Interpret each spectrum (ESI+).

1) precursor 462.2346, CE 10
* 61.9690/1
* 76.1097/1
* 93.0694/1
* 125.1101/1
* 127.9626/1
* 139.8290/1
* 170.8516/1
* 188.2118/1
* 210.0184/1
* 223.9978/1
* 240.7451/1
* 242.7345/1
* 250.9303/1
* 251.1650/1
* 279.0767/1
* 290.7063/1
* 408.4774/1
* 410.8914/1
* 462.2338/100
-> Best ion formula, uncertain: C21H36NO10+. A better scan would help confirm this.

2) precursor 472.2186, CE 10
* 120.9568/3
* 163.0601/3
* 165.0914/9 C10H13O2+
* 208.9578/2
* 261.1493/6 C16H21O3+
* 279.1596/100 C16H23O4+
* 321.0831/4 C12H17O10+
* 399.8982/2
* 426.1519/3
-> [M+NH4]+ of C22H30O10; a weak lead is alpha-CEHC glucuronide, Cc1c(C)c2c(c(C)c1OC1OC(C(=O)O)C(O)C(O)C1O)CCC(C)(CCC(=O)O)O2 or something close to it. Likely class: Organooxygen compounds.

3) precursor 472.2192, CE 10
* 118.8625/2
* 165.0915/8 C10H13O2+
* 261.1490/5 C16H21O3+
* 279.1596/100 C16H23O4+
* 348.4058/2
* 397.8755/2
* 409.1782/2
* 426.1519/2
-> [M+NH4]+ of C22H30O10; a weak lead is alpha-CEHC glucuronide, Cc1c(C)c2c(c(C)c1OC1OC(C(=O)O)C(O)C(O)C1O)CCC(C)(CCC(=O)O)O2 or something close to it.

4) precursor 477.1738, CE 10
* 50.0107/3
* 61.0498/2
* 76.0943/3
* 85.1075/3
* 114.0178/3
* 183.9118/4
* 191.9380/4
* 208.2506/3
* 212.8040/2
* 301.1070/6 C17H17O5+
* 301.1415/87 C16H22NaO4+
* 311.1619/5 C18H24NaO3+
* 325.0449/4
* 456.4455/4
* 460.2853/4
* 477.1732/100 C22H30NaO10+ (precursor)
-> Ion C22H30NaO10+, likely [M+Na]+ of C22H30O10; structure open. A better scan would help confirm this.

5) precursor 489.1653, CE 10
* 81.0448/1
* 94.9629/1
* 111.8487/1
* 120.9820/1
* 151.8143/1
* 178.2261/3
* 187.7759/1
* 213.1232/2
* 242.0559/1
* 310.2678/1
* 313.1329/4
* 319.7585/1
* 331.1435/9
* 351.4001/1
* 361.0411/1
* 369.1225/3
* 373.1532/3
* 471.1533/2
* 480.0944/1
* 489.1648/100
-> Precursor loses C6H8O6 to 313.1329. Ranked ion formulas (unconfirmed): C20H22FN8O6+ (score 0.82, explains 51%); C19H29N4O9S+ (score 0.14, explains 46%). The first would be C20H21FN8O6 as [M+H]+. Assuming C20H22FN8O6+: main product ions: 471.1533 C20H20FN8O5+, 369.1225 C16H14FN8O2+, 331.1435 C14H16FN8O+, 313.1329 C14H14FN8+, 242.0559 C12H8N3O3+, 213.1232 C10H17N2O3+, 81.0448 C4H5N2+. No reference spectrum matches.

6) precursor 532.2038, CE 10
* 62.9383/1
* 84.9256/1
* 113.1448/2
* 122.0272/33 C3H8NO2S+
* 150.9298/2
* 154.9592/2
* 311.7647/1
* 345.7878/2
* 348.1824/2 C20H30NS2+
* 411.1842/6 C21H31O6S+
* 419.1765/2
* 515.1769/5 C24H35O8S2+ loss of NH3
* 526.2782/2
* 532.2038/100 C24H38NO8S2+ (precursor)
-> Best ion formula, uncertain: C24H38NO8S2+.

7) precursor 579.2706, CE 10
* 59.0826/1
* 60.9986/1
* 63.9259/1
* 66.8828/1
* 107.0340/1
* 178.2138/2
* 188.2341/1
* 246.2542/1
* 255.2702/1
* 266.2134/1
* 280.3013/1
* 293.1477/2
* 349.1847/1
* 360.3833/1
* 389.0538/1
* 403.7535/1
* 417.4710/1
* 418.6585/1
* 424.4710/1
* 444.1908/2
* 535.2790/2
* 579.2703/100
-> Best ion formula, uncertain: C32H39N2O8+. Another ion of the same compound would help confirm this.

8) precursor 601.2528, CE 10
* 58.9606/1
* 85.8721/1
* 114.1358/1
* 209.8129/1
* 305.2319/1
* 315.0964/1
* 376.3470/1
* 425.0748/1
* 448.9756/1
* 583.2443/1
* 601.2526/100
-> Best ion formula, uncertain: C32H38N2NaO8+. Another ion of the same compound would help confirm this.

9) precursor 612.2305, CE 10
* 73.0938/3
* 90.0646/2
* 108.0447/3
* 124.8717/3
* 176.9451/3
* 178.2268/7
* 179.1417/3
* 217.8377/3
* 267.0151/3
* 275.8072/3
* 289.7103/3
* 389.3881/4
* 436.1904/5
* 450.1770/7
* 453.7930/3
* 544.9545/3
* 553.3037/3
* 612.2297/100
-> The ion is C28H38NO14+. A better scan would help confirm this.

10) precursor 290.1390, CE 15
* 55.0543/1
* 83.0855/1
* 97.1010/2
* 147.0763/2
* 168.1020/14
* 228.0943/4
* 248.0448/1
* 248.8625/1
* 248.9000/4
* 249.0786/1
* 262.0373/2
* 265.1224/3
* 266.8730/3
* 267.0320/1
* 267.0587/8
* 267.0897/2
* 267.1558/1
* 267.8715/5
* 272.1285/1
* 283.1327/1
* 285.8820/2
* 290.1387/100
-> Tentatively Benzoylecgonine, CN1C2CCC1C(C(=O)O)C(OC(=O)c1ccccc1)C2 (C16H19NO4, [M+H]+).

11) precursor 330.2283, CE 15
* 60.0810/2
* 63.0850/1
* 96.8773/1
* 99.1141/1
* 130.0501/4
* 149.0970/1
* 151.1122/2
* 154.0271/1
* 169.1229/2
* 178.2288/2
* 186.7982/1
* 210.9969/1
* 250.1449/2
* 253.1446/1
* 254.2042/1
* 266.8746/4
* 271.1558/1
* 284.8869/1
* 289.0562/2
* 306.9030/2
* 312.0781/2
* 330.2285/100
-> The ion is C17H32NO5+. A better scan would help confirm this.

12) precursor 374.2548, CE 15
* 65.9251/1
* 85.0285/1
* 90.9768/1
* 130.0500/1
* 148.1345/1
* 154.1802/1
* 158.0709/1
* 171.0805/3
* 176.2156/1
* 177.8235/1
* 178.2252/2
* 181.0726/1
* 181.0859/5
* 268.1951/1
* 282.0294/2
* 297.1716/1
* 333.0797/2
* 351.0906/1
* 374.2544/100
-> The ion is C19H36NO6+. A better scan would help confirm this.

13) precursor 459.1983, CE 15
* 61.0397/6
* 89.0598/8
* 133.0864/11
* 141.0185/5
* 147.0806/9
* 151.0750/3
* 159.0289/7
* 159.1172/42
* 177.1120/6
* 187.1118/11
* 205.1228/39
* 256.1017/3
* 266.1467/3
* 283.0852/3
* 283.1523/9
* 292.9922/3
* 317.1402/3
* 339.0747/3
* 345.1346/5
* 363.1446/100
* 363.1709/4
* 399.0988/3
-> Small ions: 159.1172 C12H15+, 159.0289 C6H7O5+, 141.0185 C6H5O4+, 133.0864 C6H13O3+, 89.0598 C4H9O2+. Formula: undetermined. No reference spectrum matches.

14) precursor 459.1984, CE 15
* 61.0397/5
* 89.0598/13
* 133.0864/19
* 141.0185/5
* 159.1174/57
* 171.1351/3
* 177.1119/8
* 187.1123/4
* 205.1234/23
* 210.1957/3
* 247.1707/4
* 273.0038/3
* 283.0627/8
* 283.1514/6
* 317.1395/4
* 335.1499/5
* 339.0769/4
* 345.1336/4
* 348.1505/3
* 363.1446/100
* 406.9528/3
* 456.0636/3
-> Small ions: 159.1174 C12H15+, 133.0864 C6H13O3+, 89.0598 C4H9O2+. Commonly read as 133.0864 (polyethylene glycol unit), though other structures fit. Formula: undetermined. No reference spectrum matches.

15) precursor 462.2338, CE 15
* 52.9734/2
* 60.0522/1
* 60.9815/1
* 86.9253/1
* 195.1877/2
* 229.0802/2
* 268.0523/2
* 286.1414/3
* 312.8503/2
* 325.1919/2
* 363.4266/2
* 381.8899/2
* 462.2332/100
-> The ion is C21H36NO10+. A better scan would help confirm this.

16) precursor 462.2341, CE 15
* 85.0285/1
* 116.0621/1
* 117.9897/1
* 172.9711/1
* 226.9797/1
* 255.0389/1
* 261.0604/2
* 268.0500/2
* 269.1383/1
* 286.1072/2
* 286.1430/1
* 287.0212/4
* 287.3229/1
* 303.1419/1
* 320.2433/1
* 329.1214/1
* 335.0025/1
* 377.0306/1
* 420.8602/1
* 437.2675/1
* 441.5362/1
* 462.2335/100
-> The ion is C21H36NO10+. A better scan would help confirm this.

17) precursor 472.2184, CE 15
* 56.0219/3
* 69.8785/4
* 127.0393/5 C6H7O3+
* 139.1745/4
* 145.0491/7 C6H9O4+
* 165.0914/41 C10H13O2+
* 178.1669/4
* 188.8962/4
* 198.8700/4
* 219.7683/2
* 261.1494/20 C16H21O3+
* 279.1595/100 C16H23O4+
* 349.2185/4
* 377.3600/3
* 426.1524/7
-> [M+NH4]+ of C22H30O10; a weak lead is alpha-CEHC glucuronide, Cc1c(C)c2c(c(C)c1OC1OC(C(=O)O)C(O)C(O)C1O)CCC(C)(CCC(=O)O)O2 or something close to it. Likely class: Organooxygen compounds.

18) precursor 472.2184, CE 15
* 75.9162/3
* 165.0915/41 C10H13O2+
* 261.1492/22 C16H21O3+
* 279.1596/100 C16H23O4+
* 313.8358/3
* 360.8198/2
* 404.3738/3
* 438.3749/3
* 444.1955/3
* 449.0734/3
-> [M+NH4]+ of C22H30O10; a weak lead is alpha-CEHC glucuronide, Cc1c(C)c2c(c(C)c1OC1OC(C(=O)O)C(O)C(O)C1O)CCC(C)(CCC(=O)O)O2 or something close to it.

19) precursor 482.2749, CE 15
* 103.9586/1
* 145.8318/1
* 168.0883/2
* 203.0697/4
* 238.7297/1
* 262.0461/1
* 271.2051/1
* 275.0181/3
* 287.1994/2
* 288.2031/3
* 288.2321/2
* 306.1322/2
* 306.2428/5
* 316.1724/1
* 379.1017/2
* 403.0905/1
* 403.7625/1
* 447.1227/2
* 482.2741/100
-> Precursor loses C6H8O6 to 306.2428. Small ions: 168.0883 C6H10N5O+. Formula: undetermined. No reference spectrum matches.

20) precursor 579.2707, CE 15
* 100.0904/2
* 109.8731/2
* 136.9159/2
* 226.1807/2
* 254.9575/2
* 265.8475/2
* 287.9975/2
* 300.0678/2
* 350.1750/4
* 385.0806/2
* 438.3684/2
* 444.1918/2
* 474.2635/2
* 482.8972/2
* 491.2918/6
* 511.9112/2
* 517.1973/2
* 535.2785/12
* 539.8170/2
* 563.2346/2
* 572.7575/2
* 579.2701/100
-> Best ion formula, uncertain: C32H39N2O8+. Another ion of the same compound would help confirm this.

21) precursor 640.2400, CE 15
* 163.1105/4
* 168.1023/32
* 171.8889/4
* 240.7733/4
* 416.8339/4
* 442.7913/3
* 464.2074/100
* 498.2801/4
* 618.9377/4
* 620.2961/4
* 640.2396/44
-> Precursor loses C6H8O6 to 464.2074. Small ions: 168.1023 C9H14NO2+. Ranked ion formulas (unconfirmed): C33H38NO12+ (score 0.27, explains 50%). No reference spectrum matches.

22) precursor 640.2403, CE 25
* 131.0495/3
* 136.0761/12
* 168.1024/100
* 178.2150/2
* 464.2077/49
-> Precursor loses C6H8O6 to 464.2077. Small ions: 168.1024 C9H14NO2+, 136.0761 C8H10NO+. Ranked ion formulas (unconfirmed): C33H38NO12+ (score 0.25, explains 64%). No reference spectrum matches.

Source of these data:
Species named by the depositors: Homo sapiens
Study: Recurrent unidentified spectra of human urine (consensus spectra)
